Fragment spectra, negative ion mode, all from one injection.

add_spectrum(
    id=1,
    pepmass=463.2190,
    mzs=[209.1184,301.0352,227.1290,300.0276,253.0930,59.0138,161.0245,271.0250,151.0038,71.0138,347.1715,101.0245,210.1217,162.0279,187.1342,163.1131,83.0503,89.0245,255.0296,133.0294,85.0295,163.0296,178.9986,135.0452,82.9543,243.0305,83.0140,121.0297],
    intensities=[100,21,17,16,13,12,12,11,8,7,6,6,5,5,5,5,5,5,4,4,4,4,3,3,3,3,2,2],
    assignment=["C12H17O3-","","C12H19O4-","","C9H17O8-","C2H3O2-","C9H5O3-","","","C3H3O2-","C16H27O8- (C5H8O3 lost)","C4H5O3-","","","C10H19O3-","C11H15O-","C5H7O-","C3H5O3-","","C8H5O2-","","","","","","","",""]
)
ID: Ion C21H35O11-, likely [M-H]- of C21H36O11; structure open. Energy setting: 27.5.

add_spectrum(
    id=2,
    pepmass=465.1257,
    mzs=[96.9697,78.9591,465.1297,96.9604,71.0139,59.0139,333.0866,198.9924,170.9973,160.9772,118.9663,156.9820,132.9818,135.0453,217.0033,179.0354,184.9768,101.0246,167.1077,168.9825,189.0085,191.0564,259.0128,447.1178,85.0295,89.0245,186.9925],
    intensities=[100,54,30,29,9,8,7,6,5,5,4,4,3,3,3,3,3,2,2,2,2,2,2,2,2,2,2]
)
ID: Fragments with one fitting formula: 71.0139 C3H3O2-, 59.0139 C2H3O2-. Formula: undetermined. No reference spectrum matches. Energy setting: 27.5.

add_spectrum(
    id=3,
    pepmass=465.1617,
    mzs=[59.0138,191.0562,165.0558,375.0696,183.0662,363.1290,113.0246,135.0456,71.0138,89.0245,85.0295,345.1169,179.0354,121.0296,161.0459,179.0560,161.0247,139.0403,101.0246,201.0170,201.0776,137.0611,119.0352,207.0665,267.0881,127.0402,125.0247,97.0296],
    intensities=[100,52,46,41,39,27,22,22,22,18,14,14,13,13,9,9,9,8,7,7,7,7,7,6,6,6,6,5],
    assignment=["C2H3O2-","C7H11O6-","C9H9O3-","","C9H11O4-","C15H23O10- (C4H6O3 lost)","C5H5O3-","C8H7O2-","C3H3O2-","C3H5O3-","C4H5O2-","","C9H7O4-","C7H5O2-","C6H9O5-","C6H11O6-","C9H5O3-","C7H7O3-","C4H5O3-","","C9H13O5-","C8H9O2-","C4H7O4-","C11H11O4-","C13H15O6- (C6H14O7 lost)","C6H7O3-","C6H5O3-","C5H5O2-"]
)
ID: [M+CH3COO]- of C17H26O11; a weak lead is 8-O-acetylharpagide, CC(=O)OC1(C)CC(O)C2(O)C=COC(OC3OC(CO)C(O)C(O)C3O)C12 or something close to it. Likely class: Prenol lipids. Energy setting: 27.5.
Ranked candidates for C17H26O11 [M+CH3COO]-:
- 8-O-acetylharpagide, CC(=O)OC1(C)CC(O)C2(O)C=COC(OC3OC(CO)C(O)C(O)C3O)C12: 0.43
- CC(=O)OC1(C)C(O)C(O)C2C=COC(OC3OC(CO)C(O)C(O)C3O)C21: 0.06
- none of these: 0.51

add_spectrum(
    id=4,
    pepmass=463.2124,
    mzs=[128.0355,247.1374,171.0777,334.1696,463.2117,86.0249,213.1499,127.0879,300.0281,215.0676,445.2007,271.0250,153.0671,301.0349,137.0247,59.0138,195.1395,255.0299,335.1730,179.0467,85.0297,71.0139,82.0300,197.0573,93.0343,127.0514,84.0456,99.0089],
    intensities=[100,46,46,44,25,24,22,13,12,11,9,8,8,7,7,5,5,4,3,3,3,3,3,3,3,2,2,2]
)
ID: Losses from the precursor: C5H7NO3 to 334.1696. Fragments with one fitting formula: 171.0777 C7H11N2O3-, 153.0671 C7H9N2O2-, 128.0355 C5H6NO3-, 127.0879 C6H11N2O-, 86.0249 C3H4NO2-, 59.0138 C2H3O2-. Candidate ion formulas, none certain: C20H35N2O8S-, score 0.29. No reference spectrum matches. Energy setting: 27.5.

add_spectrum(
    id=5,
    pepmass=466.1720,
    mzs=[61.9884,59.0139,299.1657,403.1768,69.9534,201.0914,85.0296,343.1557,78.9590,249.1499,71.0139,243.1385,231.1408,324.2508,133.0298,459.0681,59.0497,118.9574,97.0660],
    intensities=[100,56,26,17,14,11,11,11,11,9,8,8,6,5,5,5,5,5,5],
    assignment=["","C2H3O2-","C19H23O3- (C3H5NO7 lost)","","","C13H13O2-","C4H5O2-","C20H23O5- (C2H5NO5 lost)","","C15H21O3-","C3H3O2-","C16H19O2-","","","C8H5O2-","","C3H7O-","","C6H9O-"]
)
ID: Ion formula probably C22H28NO10-. Energy setting: 27.5.

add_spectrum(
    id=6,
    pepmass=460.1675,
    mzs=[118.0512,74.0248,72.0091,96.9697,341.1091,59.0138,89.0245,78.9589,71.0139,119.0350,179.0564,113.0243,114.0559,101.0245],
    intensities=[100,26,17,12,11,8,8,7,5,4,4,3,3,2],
    assignment=["C4H8NO3-","C2H4NO2-","C2H2NO2-","","C12H21O11- (C4H9NO3 lost)","C2H3O2-","C3H5O3-","","C3H3O2-","C4H7O4-","","","",""]
)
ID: Ion formula probably C16H30NO14-. Energy setting: 27.5.

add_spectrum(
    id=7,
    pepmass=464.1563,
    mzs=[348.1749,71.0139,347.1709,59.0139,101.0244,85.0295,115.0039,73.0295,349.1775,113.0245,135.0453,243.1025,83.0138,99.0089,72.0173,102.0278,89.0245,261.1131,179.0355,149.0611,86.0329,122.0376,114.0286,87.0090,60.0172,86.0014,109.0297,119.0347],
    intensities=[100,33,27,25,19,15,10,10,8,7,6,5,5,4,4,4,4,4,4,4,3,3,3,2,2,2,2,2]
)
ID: Ion formula probably C22H26NO10-. Energy setting: 27.5.

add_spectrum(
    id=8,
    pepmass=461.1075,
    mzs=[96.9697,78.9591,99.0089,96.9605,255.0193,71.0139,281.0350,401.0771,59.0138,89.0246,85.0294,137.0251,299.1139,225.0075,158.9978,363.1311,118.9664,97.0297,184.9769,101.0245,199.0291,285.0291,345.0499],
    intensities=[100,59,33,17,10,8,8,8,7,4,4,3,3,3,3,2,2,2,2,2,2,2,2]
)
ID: Fragments with one fitting formula: 99.0089 C4H3O3-, 71.0139 C3H3O2-, 59.0138 C2H3O2-. Formula: undetermined. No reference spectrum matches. Energy setting: 27.5.

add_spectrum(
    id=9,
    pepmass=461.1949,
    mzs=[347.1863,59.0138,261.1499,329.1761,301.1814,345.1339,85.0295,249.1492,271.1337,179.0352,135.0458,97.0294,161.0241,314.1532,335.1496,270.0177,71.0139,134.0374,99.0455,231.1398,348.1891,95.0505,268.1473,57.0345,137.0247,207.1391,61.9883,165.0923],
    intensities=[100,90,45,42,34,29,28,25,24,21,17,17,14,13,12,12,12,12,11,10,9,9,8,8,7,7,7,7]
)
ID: Fragments with one fitting formula: 99.0455 C5H7O2-, 97.0294 C5H5O2-, 95.0505 C6H7O-, 85.0295 C4H5O2-, 71.0139 C3H3O2-, 59.0138 C2H3O2-, 57.0345 C3H5O-. Formula: undetermined. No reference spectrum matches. Energy setting: 27.5.

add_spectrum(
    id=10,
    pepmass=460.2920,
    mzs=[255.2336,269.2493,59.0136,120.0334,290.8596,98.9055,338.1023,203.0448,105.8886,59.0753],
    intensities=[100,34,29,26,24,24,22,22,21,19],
    assignment=["C16H31O2-","C17H33O2- (C6H9NO6 lost)","C2H3O2-","","","","","C7H9NO6-•","",""]
)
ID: Ion formula probably C23H42NO8-. Energy setting: 27.5.

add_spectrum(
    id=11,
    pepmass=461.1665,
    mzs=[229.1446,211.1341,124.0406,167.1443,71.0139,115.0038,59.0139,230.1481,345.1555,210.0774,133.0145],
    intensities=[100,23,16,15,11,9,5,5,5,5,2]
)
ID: Fragments with one fitting formula: 167.1443 C11H19O-, 124.0406 C6H6NO2-, 115.0038 C4H3O4-, 71.0139 C3H3O2-, 59.0139 C2H3O2-. Formula: undetermined. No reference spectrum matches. Energy setting: 27.5.

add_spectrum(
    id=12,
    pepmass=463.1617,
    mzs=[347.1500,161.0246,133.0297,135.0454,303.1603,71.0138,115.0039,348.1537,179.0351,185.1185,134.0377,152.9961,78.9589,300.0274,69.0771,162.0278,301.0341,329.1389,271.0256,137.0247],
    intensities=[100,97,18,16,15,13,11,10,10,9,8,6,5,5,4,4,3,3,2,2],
    assignment=["C19H23O6- (C4H4O4 lost)","C9H5O3-","C8H5O2-","C8H7O2-","C18H23O4- (C5H4O6 lost)","C3H3O2-","C4H3O4-","","C9H7O4-","C10H17O3-","","","","","","","","","",""]
)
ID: Ion C23H27O10-, likely [M-H]- of C23H28O10; structure open. Energy setting: 27.5.

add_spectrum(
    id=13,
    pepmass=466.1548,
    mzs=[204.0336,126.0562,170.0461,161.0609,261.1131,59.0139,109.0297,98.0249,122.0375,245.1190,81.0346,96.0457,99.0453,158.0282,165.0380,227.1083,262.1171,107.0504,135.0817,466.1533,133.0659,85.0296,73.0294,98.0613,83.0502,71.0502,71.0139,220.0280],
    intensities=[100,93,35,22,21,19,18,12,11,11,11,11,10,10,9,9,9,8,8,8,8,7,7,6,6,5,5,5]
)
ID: Reads as metal adduct ion. Energy setting: 27.5.

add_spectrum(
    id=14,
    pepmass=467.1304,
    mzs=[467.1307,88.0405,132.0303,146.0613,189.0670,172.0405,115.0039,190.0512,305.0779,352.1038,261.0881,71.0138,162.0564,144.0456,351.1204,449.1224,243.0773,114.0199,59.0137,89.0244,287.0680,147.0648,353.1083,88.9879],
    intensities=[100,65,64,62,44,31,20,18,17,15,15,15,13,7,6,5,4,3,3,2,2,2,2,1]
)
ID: Reads as metal adduct ion. Energy setting: 27.5.

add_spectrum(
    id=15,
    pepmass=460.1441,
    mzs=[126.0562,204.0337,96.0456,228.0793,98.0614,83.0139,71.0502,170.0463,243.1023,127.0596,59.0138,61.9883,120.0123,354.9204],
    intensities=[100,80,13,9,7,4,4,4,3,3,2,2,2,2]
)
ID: Candidate ion formulas, none certain: C23H26NO7S-, score 0.84. The first would be C23H27NO7S as [M-H]-. Under C23H26NO7S-: fragment formulas: 204.0337 C7H10NO4S-, 126.0562 C6H8NO2-, 98.0614 C5H8NO-, 96.0456 C5H6NO-, 83.0139 C4H3O2-. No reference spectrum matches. Energy setting: 27.5.

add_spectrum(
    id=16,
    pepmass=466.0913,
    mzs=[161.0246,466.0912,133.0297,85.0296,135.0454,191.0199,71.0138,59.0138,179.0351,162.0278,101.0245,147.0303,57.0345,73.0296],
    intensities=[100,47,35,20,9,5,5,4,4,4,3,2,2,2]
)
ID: Candidate ion formulas, none certain: C20H21NO10P-, score 0.62. The first would be C20H22NO10P as [M-H]-. Under C20H21NO10P-: peaks explained: 191.0199 C6H7O7-, 179.0351 C9H7O4-, 161.0246 C9H5O3-, 135.0454 C8H7O2-, 133.0297 C8H5O2-, 85.0296 C4H5O2-, 71.0138 C3H3O2-, 59.0138 C2H3O2-. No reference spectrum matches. Energy setting: 27.5.

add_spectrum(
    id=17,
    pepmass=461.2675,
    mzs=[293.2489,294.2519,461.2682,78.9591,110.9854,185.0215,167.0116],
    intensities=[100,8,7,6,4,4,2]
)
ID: Candidate ion formulas, none certain: C23H42O7P-, score 0.76. The first would be C23H43O7P as [M-H]-. Under C23H42O7P-: peaks explained: 293.2489 C19H33O2-, 110.9854 CH4O4P-, 78.9591 O3P-. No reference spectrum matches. Energy setting: 27.5.

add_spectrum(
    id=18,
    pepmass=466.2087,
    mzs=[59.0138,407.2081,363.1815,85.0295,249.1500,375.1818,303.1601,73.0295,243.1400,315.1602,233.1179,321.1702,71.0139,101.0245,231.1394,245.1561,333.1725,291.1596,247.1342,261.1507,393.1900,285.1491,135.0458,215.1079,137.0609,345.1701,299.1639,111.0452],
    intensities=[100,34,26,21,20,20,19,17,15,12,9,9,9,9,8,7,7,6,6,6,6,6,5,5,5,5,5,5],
    assignment=["C2H3O2-","C22H31O7- (CHNO2 lost)","C20H27O6- (C3H5NO3 lost)","C4H5O2-","C15H21O3-","C21H27O6- (C2H5NO3 lost)","C18H23O4- (C5H9NO5 lost)","C3H5O2-","C16H19O2-","C19H23O4- (C4H9NO5 lost)","C14H17O3-","C18H25O5- (C5H7NO4 lost)","C3H3O2-","C4H5O3-","C15H19O2-","","","C17H23O4- (C6H9NO5 lost)","C15H19O3-","C16H21O3-","","C18H21O3- (C5H11NO6 lost)","C8H7O2-","C14H15O2-","C8H9O2-","C20H25O5- (C3H7NO4 lost)","","C6H7O2-"]
)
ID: Ion formula probably C23H32NO9-. Energy setting: 27.5.

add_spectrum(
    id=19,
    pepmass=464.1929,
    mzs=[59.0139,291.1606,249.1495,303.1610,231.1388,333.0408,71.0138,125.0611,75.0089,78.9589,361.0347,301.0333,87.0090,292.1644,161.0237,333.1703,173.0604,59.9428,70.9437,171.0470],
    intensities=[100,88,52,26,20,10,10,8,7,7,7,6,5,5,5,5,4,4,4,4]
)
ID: Fragments with one fitting formula: 125.0611 C7H9O2-, 87.0090 C3H3O3-, 75.0089 C2H3O3-, 71.0138 C3H3O2-, 59.0139 C2H3O2-. Formula: undetermined. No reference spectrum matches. Energy setting: 27.5.

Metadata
Organism listed for the study: Leonurus japonicus
MS platform: Q Exactive
Title: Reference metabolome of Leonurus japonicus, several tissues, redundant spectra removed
